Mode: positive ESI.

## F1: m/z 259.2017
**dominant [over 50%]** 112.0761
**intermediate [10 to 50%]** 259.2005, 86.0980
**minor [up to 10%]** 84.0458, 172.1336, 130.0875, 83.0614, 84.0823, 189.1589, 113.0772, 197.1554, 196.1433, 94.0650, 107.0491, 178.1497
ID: Low-mass fragments fit 172.1336 C9H18NO2+, 112.0761 C6H10NO+. Candidate ion formulas, none certain: C13H27N2O3+ (40% of fragment height). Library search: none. Observed at 1.5 min.

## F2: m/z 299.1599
**dominant [over 50%]** 211.1079 [C10H15N2O3+ loss of C4H8O2]
**intermediate [10 to 50%]** 240.1459, 299.1617 [precursor]
**minor [up to 10%]** 225.1206, 212.1105, 191.1201, 182.0828, 209.1276, 234.1118, 255.0968 [C11H15N2O5+ loss of C3H8], 241.1504, 120.0807, 132.0801, 175.0865, 162.0911, 213.1099, 86.0971, 152.0705, 192.1227, 156.0813, 239.1406
ID: Best ion formula, uncertain: C14H23N2O5+. Another ion of the same compound would help confirm this. (p = 0.60). Observed at 1.7 min.

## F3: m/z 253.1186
**dominant [over 50%]** 120.0810 [C8H10N+]
**intermediate [10 to 50%]** 112.0394 [C5H6NO2+], 122.0249, 121.0837, 166.0883
**minor [up to 10%]** 140.0352 [C6H6NO3+], 94.0302, 103.0547 [C8H7+], 84.0832, 131.0539
ID: Likely formula C12H16N2O4 ([M+H]+, ion C12H17N2O4+). Likely class: Carboxylic acids and derivatives. (p = 0.83). Observed at 2.2 min.
Chance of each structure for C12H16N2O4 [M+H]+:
  11% H-Phe-Ser-OH, NC(Cc1ccccc1)C(=O)NC(CO)C(=O)O
  5% Ser-phe, NC(CO)C(=O)NC(Cc1ccccc1)C(=O)O
  84% not listed

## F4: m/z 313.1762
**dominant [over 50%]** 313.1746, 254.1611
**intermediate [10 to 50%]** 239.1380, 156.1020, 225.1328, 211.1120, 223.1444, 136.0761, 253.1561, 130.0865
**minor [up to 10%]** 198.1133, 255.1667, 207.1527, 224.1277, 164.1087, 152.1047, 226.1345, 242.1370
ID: Precursor loses C2H4O2 to 253.1561. Low-mass fragments fit 156.1020 C8H14NO2+, 136.0761 C8H10NO+, 130.0865 C6H12NO2+. Formula: undetermined. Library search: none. Observed at 2.5 min.

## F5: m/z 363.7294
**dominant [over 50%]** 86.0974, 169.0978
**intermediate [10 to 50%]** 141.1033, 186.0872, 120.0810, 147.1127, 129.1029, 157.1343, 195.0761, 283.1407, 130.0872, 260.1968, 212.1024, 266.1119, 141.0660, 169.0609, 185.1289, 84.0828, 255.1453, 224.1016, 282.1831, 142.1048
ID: Low-mass fragments fit 157.1343 C8H17N2O+, 147.1127 C6H15N2O2+, 141.0660 C6H9N2O2+, 129.1029 C6H13N2O+, 120.0810 C8H10N+. Formula: undetermined. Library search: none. Observed at 3.4 min.

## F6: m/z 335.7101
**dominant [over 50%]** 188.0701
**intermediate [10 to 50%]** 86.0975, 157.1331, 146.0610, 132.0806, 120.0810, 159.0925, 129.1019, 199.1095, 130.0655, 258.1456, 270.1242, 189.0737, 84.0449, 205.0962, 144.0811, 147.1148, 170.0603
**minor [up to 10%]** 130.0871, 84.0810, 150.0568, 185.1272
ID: Low-mass fragments fit 132.0806 C9H10N+, 130.0871 C6H12NO2+, 130.0655 C9H8N+, 120.0810 C8H10N+, 84.0810 C5H10N+, 84.0449 C4H6NO+. Formula: undetermined. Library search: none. Observed at 3.6 min.

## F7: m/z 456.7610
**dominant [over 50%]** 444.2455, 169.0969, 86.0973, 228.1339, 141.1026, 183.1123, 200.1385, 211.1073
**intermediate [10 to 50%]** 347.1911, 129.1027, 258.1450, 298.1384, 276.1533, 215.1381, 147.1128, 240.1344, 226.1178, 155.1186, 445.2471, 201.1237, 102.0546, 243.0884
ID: Low-mass fragments fit 155.1186 C8H15N2O+, 147.1128 C6H15N2O2+, 141.1026 C7H13N2O+, 129.1027 C6H13N2O+, 102.0546 C4H8NO2+. Formula: undetermined. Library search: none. Observed at 3.6 min.

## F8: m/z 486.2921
**dominant [over 50%]** 215.1387 [C10H19N2O3+]
**intermediate [10 to 50%]** 86.0975 [C5H12N+], 143.1173 [C7H15N2O+], 171.1139 [C8H15N2O2+], 185.1290 [C9H17N2O2+], 157.0979 [C7H13N2O2+], 185.0921 [C8H13N2O3+], 136.0758 [C8H10NO+], 216.1405, 157.1334 [C8H17N2O+], 129.0660 [C5H9N2O2+], 102.0551 [C4H8NO2+], 243.1344 [C11H19N2O4+]
**minor [up to 10%]** 132.1016 [C6H14NO2+], 187.0704, 189.1219, 201.1233 [C9H17N2O3+], 172.0751 [C11H10NO+], 173.0920 [C7H13N2O3+], 229.1174, 187.1073 [C8H15N2O3+], 197.1280 [C10H17N2O2+]
ID: Best ion formula, uncertain: C22H40N5O7+. (p = 0.54). Observed at 3.7 min.

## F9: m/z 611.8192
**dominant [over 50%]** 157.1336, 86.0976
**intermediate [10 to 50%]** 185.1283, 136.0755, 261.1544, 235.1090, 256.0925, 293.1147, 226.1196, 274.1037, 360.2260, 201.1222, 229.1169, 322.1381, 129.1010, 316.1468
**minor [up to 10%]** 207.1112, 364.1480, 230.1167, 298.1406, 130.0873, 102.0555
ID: Low-mass fragments fit 157.1336 C8H17N2O+, 102.0555 C4H8NO2+. Formula: undetermined. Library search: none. Observed at 3.8 min.

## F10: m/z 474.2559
**dominant [over 50%]** 186.1229, 243.1330 [C9H17N5O3+•], 201.1227, 86.0975 [C5H12N+]
**intermediate [10 to 50%]** 197.1301, 141.1024 [C7H13N2O+], 169.0979 [C8H13N2O2+], 120.0813 [C8H10N+], 229.1177, 214.1181 [C9H16N3O3+], 187.1097, 183.1145, 200.1396 [C9H18N3O2+], 215.1394 [C10H19N2O3+], 127.0874 [C6H11N2O+], 102.0549 [C4H8NO2+], 187.1437 [C9H19N2O2+], 185.1635, 199.1800 [C11H23N2O+], 228.1368, 136.0755 [C8H10NO+], 211.1079 [C10H15N2O3+]
ID: Likely formula C20H35N5O8 ([M+H]+, ion C20H36N5O8+). This scan alone may not settle the call. (p = 0.73). Observed at 3.8 min.

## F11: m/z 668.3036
**dominant [over 50%]** 230.1130 [C9H16N3O4+], 159.0918 [C10H11N2+], 275.1022 [C14H15N2O4+], 173.0923 [C7H13N2O3+]
**intermediate [10 to 50%]** 349.1856 [C16H29O8+], 292.1288 [C14H18N3O4+], 120.0814 [C8H10N+], 377.1818, 145.0984, 200.1038 [C8H14N3O3+], 177.1025 [C10H13N2O+], 563.2622 [C29H35N6O6+], 350.1930, 668.3093 [precursor], 215.1355, 536.2645, 160.0955, 391.1801 [C13H25N7O7+•], 229.1546 [C11H21N2O3+], 545.2423 [C30H33N4O6+], 248.1385 [C11H16N6O+•], 205.0969 [C11H13N2O2+]
ID: Best ion formula, uncertain: C32H42N7O9+. (p = 0.77). Observed at 4.1 min.

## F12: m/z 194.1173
**dominant [over 50%]** 121.0648 [C8H9O+ loss of C3H7NO]
**intermediate [10 to 50%]** 91.0555, 103.0548 [C8H7+ loss of C3H9NO2], 93.0716
**minor [up to 10%]** 77.0404, 122.0664, 105.0434, 136.0794
ID: Best ion formula, uncertain: C11H16NO2+. May be an in-source fragment. (p = 0.59). Observed at 4.2 min.

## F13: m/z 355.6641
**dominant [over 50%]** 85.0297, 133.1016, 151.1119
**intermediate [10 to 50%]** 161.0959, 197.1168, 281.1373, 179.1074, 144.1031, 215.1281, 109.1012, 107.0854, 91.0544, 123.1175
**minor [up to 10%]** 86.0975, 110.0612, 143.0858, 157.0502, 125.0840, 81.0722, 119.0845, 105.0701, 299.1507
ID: Low-mass fragments fit 151.1119 C10H15O+, 143.0858 C11H11+, 133.1016 C10H13+, 123.1175 C9H15+, 109.1012 C8H13+, 107.0854 C8H11+, 105.0701 C8H9+, 91.0544 C7H7+. Formula: undetermined. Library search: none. Observed at 4.2 min.

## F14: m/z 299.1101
**dominant [over 50%]** 299.1097 [precursor], 213.0729 [C8H14NaO5+ loss of C4H6O2]
**intermediate [10 to 50%]** 195.0619, 121.1014 [C9H13+]
**minor [up to 10%]** 93.0701 [C7H9+], 145.1031, 214.0762, 127.0353, 79.0547 [C6H7+], 135.1183, 180.1026, 159.1125, 91.0560, 229.1013, 97.0659 [C6H9O+]
ID: Best ion formula, uncertain: C12H20NaO7+. This scan alone may not settle the call. (p = 0.70). Observed at 4.3 min.

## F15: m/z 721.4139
**dominant [over 50%]** 362.2065, 134.0970 [C9H12N+], 249.1228 [C13H17N2O3+], 461.2750
**intermediate [10 to 50%]** 344.1967 [C19H26N3O3+], 721.4139 [precursor], 231.1124 [C13H15N2O2+], 590.3169 [C29H44N5O8+], 433.2808, 363.2112, 221.1285 [C12H17N2O2+], 243.1353, 201.1209, 250.1278, 180.1014 [C10H14NO2+], 299.1382, 345.1974, 591.3173, 462.2780, 229.1188 [C10H17N2O4+], 263.1397 [C14H19N2O3+]
**minor [up to 10%]** 135.1016
ID: Best ion formula, uncertain: C35H57N6O10+. (p = 0.58). Observed at 4.5 min.

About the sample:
Source: Kyphosus cinerascens
MS platform: maXis
Preparation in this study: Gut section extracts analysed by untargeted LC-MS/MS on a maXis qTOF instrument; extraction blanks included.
Material: gut (foregut or midgut)
Treatment: wild diet
Setting: wild-caught
Data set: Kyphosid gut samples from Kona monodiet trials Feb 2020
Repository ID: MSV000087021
